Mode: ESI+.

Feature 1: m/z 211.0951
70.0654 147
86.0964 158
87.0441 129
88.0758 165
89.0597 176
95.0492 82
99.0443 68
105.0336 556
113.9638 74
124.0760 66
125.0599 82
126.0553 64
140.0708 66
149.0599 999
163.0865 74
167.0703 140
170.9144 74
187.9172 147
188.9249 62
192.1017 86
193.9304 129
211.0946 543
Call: Small ions: 140.0708 C7H10NO2+, 125.0599 C7H9O2+, 99.0443 C5H7O2+, 95.0492 C6H7O+, 89.0597 C4H9O2+, 88.0758 C4H10NO+, 87.0441 C4H7O2+, 70.0654 C4H8N+. Eluted at 46 s.

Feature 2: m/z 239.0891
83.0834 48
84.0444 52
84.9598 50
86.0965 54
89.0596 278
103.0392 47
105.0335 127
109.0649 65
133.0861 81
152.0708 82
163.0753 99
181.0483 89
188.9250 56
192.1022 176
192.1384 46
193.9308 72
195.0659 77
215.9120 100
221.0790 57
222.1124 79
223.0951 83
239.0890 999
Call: Neutral losses: H2O to 221.0790. Small ions: 133.0861 C6H13O3+, 109.0649 C7H9O+, 103.0392 C4H7O3+, 89.0596 C4H9O2+, 86.0965 C5H12N+, 84.0444 C4H6NO+. Eluted at 41 s.

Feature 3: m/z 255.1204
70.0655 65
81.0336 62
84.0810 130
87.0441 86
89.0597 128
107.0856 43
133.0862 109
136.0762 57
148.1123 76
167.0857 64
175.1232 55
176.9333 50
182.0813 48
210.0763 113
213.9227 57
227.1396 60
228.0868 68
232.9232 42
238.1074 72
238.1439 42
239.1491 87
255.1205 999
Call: Small ions: 148.1123 C10H14N+, 136.0762 C8H10NO+, 133.0862 C6H13O3+, 89.0597 C4H9O2+, 87.0441 C4H7O2+, 84.0810 C5H10N+, 70.0655 C4H8N+. Eluted at 47 s.

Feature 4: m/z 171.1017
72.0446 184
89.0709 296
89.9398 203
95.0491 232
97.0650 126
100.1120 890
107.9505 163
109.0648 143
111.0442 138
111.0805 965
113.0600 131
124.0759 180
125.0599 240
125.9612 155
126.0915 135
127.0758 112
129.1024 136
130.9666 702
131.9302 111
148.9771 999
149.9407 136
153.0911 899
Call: Neutral losses: H2O to 153.0911, C2H6O to 125.0599, C2H4O2 to 111.0805. Small ions: 129.1024 C6H13N2O+, 127.0758 C7H11O2+, 126.0915 C7H12NO+, 125.0599 C7H9O2+, 124.0759 C7H10NO+, 113.0600 C6H9O2+, 111.0805 C7H11O+, 111.0442 C6H7O2+, 109.0648 C7H9O+, 97.0650 C6H9O+, 95.0491 C6H7O+. Eluted at 40 s.

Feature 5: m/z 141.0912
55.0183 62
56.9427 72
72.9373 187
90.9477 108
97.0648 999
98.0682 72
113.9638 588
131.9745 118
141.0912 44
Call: Composition C8H13O2+; not identified further. May be an in-source fragment. Much of the strong signal is not assigned to this ion. Eluted at 42 s.

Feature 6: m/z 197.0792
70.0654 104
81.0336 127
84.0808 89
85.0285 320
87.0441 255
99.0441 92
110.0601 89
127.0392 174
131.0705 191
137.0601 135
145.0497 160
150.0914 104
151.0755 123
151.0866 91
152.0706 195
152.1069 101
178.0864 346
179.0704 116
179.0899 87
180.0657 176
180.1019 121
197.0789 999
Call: Small ions: 152.0706 C8H10NO2+, 151.0866 C8H11N2O+, 151.0755 C9H11O2+, 145.0497 C6H9O4+, 131.0705 C6H11O3+, 127.0392 C6H7O3+, 99.0441 C5H7O2+, 87.0441 C4H7O2+, 85.0285 C4H5O2+, 81.0336 C5H5O+. Eluted at 30 s.

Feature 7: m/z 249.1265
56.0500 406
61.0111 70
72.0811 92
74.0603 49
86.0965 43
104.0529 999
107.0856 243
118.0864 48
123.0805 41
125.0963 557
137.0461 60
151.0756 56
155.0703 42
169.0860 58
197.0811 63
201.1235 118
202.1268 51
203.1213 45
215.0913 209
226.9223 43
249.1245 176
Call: Tentatively met-val, CSCCC(N)C(=O)NC(C(=O)O)C(C)C or a related isomer (C10H20N2O3S, [M+H]+). Confidence 0.57. Eluted at 38 s.
Annotated peaks: 56.0500 C3H6N+ | 61.0111 C2H5S+ | 72.0811 C4H10N+ | 74.0603 C3H8NO+ | 86.0965 C5H12N+ | 104.0529 C4H10NS+ | 107.0856 C8H11+ | 118.0864 C5H12NO2+ | 123.0805 C8H11O+ | 125.0963 C8H13O+ | 151.0756 C9H11O2+ | 155.0703 C8H11O3+ | 169.0860 C9H13O3+ | 201.1235 C9H17N2O3+ | 203.1213 C9H19N2OS+ | 249.1245 C10H21N2O3S+ (precursor)
Ranked candidates for C10H20N2O3S [M+H]+: met-val, CSCCC(N)C(=O)NC(C(=O)O)C(C)C: 57% | not listed: 43%

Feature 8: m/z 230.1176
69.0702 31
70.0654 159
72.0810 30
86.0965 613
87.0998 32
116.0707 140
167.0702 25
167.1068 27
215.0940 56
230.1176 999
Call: Likely formula C14H15NO2 ([M+H]+, ion C14H16NO2+). Eluted at 45 s.

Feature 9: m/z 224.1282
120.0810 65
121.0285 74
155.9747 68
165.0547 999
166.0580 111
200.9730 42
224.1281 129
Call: Likely formula C12H18NO3 ([M]+, ion C12H18NO3+). Confidence 0.75. Eluted at 39 s.
Annotated peaks: 120.0810 C8H10N+ | 121.0285 C7H5O2+ | 165.0547 C9H9O3+ | 224.1281 C12H18NO3+ (precursor)
Ranked candidates for C12H18NO3 [M]+: 4-Hydroxybenzoylcholine, C[N+](C)(C)CCOC(=O)c1ccc(O)cc1: 30% | not listed: 70%

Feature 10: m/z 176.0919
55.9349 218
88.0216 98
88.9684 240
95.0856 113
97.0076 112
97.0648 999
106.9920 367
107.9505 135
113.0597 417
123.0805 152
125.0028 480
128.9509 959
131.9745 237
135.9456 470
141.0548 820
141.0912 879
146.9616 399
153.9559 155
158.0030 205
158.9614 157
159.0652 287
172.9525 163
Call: Composition C7H14NO4+; not identified further. Much of the strong signal is not assigned to this ion. Eluted at 48 s.

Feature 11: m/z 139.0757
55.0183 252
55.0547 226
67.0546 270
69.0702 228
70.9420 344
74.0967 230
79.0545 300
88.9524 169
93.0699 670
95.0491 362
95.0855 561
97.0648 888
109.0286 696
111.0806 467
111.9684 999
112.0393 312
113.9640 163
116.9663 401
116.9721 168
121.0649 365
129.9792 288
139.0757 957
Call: Neutral losses: CO to 111.0806, C2H2O to 97.0648, CO2 to 95.0855, CH2O2 to 93.0699. Small ions: 121.0649 C8H9O+, 111.0806 C7H11O+, 109.0286 C6H5O2+, 97.0648 C6H9O+, 95.0855 C7H11+, 95.0491 C6H7O+, 93.0699 C7H9+, 79.0545 C6H7+, 74.0967 C4H12N+, 69.0702 C5H9+, 67.0546 C5H7+, 55.0547 C4H7+, 55.0183 C3H3O+. Eluted at 29 s.

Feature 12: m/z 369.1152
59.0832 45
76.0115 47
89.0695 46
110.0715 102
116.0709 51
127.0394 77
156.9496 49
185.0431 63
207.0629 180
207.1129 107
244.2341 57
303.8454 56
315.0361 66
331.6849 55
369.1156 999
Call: Tentative composition C15H22NaO9+. Eluted at 43 s.

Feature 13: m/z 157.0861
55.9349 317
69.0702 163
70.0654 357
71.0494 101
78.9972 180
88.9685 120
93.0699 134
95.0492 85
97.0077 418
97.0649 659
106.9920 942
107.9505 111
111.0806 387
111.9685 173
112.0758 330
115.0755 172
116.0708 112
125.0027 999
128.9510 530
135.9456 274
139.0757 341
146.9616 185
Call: Neutral losses: H2O to 139.0757, C2H2O to 115.0755, CH2O2 to 111.0806, C2H4O2 to 97.0649. Small ions: 139.0757 C8H11O2+, 116.0708 C5H10NO2+, 115.0755 C6H11O2+, 112.0758 C6H10NO+, 111.0806 C7H11O+, 97.0649 C6H9O+, 95.0492 C6H7O+, 93.0699 C7H9+, 71.0494 C4H7O+, 69.0702 C5H9+. Eluted at 29 s.

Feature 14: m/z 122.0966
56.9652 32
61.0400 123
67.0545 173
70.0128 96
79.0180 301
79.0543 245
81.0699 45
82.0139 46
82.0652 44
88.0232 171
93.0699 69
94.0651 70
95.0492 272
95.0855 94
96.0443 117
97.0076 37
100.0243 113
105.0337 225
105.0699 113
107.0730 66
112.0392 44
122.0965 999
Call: Composition C8H12N+; not identified further. A better scan would help confirm this. Eluted at 47 s.

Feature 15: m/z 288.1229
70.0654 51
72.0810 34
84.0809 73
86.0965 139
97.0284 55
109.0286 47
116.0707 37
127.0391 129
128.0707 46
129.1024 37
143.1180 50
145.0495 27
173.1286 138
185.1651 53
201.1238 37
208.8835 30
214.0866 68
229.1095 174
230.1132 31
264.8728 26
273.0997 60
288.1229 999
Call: Small ions: 173.1286 C8H17N2O2+, 143.1180 C7H15N2O+, 129.1024 C6H13N2O+, 128.0707 C6H10NO2+, 127.0391 C6H7O3+, 116.0707 C5H10NO2+, 109.0286 C6H5O2+, 97.0284 C5H5O2+, 86.0965 C5H12N+, 84.0809 C5H10N+, 72.0810 C4H10N+, 70.0654 C4H8N+. Eluted at 35 s.
